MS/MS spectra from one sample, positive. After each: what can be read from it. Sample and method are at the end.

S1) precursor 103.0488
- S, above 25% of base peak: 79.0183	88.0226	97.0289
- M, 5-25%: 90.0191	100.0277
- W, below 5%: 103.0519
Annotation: Unassigned. Retention time: 5.8 min.

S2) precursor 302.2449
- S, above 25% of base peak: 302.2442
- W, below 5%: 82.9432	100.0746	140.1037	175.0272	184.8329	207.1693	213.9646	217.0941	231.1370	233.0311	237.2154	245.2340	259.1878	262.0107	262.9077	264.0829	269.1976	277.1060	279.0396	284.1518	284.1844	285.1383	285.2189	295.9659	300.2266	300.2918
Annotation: Ion formula C18H33NNaO+; adduct and structure open. This ion alone may not settle the call. Retention time: 6.0 min.

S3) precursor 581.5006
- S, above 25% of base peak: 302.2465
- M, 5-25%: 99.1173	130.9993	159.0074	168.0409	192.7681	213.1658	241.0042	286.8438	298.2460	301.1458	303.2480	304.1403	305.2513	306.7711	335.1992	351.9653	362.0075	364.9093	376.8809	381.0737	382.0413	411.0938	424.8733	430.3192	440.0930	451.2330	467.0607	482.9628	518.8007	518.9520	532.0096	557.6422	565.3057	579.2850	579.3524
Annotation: Likely the lipid FA 18:2 amide (C18H33NO, [2M+Na]+). This ion alone may not settle the call. (p = 0.74). Retention time: 6.0 min.
Annotated peaks: 99.1173 C7H15+ | 302.2465 C20H32NO+

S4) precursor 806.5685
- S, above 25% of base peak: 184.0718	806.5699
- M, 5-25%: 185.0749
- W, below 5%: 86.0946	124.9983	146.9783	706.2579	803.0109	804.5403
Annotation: C46H81NO8P+; most likely C46H80NO8P as [M+H]+. No structure assigned. This scan alone may not settle the call. (p = 0.88). Retention time: 6.2 min.
Annotated peaks: 184.0718 C5H15NO4P+ | 806.5699 C46H81NO8P+ (precursor)

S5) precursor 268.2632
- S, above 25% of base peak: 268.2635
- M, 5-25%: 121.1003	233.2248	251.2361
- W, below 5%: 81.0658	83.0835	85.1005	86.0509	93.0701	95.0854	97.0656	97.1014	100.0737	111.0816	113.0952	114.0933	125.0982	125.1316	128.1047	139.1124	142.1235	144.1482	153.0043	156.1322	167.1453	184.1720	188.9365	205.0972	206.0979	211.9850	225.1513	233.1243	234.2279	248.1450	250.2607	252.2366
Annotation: Ion formula C17H34NO+; adduct and structure open. Retention time: 6.2 min.

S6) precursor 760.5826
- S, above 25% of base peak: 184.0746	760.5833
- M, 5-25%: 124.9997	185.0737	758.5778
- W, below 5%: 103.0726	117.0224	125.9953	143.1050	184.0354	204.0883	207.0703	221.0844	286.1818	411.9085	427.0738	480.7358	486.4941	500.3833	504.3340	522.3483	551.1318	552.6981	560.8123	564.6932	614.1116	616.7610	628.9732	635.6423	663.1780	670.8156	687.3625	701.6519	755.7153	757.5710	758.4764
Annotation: Likely the lipid PC 34:1 (C42H82NO8P, [M+H]+). (p = 0.75). Retention time: 6.6 min.
Annotated peaks: 124.9997 C2H6O4P+ | 184.0354 C4H11NO5P+ | 184.0746 C12H10NO+ | 760.5833 C42H83NO8P+ (precursor)

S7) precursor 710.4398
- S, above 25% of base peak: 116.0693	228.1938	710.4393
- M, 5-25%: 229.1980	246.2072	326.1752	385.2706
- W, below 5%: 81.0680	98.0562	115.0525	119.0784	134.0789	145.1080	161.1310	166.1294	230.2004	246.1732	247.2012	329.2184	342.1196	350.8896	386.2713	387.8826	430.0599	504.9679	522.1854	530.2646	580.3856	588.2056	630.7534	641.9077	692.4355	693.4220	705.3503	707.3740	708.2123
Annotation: A weak lead: PS O-32:6, C38H64NO9P, [M+H]+. This scan alone may not settle the call. (p = 0.69). Retention time: 6.7 min.
Annotated peaks: 116.0693 C5H10NO2+ | 161.1310 C12H17+ | 228.1938 C13H26NO2+ | 326.1752 C20H24NO3+ | 710.4393 C38H65NO9P+ (precursor)

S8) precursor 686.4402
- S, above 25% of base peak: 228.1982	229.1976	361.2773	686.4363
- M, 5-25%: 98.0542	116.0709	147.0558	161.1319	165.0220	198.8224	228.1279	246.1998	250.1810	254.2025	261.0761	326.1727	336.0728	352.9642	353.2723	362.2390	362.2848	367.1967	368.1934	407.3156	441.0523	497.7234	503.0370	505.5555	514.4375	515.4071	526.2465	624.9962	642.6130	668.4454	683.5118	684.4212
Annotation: Fragments with one fitting formula: 161.1319 C12H17+, 116.0709 C5H10NO2+. Retention time: 6.8 min.

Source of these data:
Sample origin: Mus musculus
Acquired on: maXis
This injection: health: autism spectrum disorder model
Dataset: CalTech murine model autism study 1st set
